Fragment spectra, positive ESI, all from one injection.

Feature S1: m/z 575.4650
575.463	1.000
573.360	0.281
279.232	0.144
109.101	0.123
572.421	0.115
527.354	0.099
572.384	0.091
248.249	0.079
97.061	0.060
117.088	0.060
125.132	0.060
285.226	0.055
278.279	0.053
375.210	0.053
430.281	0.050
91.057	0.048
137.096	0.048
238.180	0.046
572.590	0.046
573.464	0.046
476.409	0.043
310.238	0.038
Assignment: Fragments with one fitting formula: 137.096 C9H13O+, 125.132 C9H17+, 109.101 C8H13+. RT = 9.9 min

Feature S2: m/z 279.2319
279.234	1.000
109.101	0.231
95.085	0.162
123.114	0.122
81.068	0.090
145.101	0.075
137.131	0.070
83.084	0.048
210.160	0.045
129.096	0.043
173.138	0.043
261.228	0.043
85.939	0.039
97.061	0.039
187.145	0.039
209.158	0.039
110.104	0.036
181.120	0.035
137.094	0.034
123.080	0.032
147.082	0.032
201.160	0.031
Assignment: Fragments with one fitting formula: 123.080 C8H11O+, 109.101 C8H13+. RT = 9.9 min

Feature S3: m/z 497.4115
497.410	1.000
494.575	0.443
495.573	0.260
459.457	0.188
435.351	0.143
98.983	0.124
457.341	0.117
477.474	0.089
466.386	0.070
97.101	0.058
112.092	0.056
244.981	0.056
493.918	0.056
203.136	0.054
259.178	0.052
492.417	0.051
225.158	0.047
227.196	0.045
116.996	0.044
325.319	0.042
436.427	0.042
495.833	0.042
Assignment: Fragments with one fitting formula: 97.101 C7H13+. RT = 9.8 min

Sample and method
Species: Homo sapiens
Instrument: maXis impact HD
Preparation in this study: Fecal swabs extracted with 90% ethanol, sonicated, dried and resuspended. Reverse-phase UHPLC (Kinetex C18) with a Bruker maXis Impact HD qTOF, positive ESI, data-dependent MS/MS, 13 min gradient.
Extract: 90% ethanol-water
Material: stool (fecal swab)
Method: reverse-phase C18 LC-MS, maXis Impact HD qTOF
Dataset: American Gut Phase 1 - Metabolomics
Accession: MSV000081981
